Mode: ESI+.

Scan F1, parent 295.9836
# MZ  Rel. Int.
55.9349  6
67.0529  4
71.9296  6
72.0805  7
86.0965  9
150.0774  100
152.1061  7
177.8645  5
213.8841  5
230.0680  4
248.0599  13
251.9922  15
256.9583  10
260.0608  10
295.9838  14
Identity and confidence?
Low-mass fragments fit 86.0965 C5H12N+, 72.0805 C4H10N+. No confident formula. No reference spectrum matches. The spectrum may be mixed. Elutes at 289 s. CE 32.

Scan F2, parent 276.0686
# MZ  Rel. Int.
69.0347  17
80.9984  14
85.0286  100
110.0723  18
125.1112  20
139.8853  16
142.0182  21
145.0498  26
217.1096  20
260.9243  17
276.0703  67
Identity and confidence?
Low-mass fragments fit 145.0498 C6H9O4+, 85.0286 C4H5O2+. No confident formula. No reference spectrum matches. Elutes at 290 s. CE 32.

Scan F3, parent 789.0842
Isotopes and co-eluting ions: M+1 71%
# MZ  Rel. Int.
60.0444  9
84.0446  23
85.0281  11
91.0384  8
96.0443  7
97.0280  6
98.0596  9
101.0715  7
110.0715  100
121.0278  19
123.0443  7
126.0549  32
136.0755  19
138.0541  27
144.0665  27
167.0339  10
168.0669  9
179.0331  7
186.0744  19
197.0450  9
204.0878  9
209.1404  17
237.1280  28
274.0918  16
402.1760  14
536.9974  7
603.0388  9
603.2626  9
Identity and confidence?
Low-mass fragments fit 136.0755 C8H10NO+, 126.0549 C6H8NO2+, 123.0443 C7H7O2+, 110.0715 C5H8N3+, 101.0715 C4H9N2O+, 97.0280 C5H5O2+, 96.0443 C5H6NO+, 85.0281 C4H5O2+, 84.0446 C4H6NO+, 60.0444 C2H6NO+. Commonly read as 136.0755 (tyrosine immonium), 110.0715 (histidine immonium), 84.0446 (glutamate or glutamine fragment), though other structures fit. No confident formula. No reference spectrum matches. Elutes at 294 s. CE 32.

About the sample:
Species: Homo sapiens
Instrument: Thermo Q Exactive HF-X Orbitrap
Preparation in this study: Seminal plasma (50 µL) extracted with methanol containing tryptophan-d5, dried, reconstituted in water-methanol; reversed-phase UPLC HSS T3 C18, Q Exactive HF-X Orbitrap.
Sample: material: seminal plasma; birth outcome: Not-live birth; clinical group: normal semen quality; chromatography: Reversed phase; Acquity UPLC HSS T3 C18 (100 x 2.1mm, 1.8um); seminal quality: NSQ
Title: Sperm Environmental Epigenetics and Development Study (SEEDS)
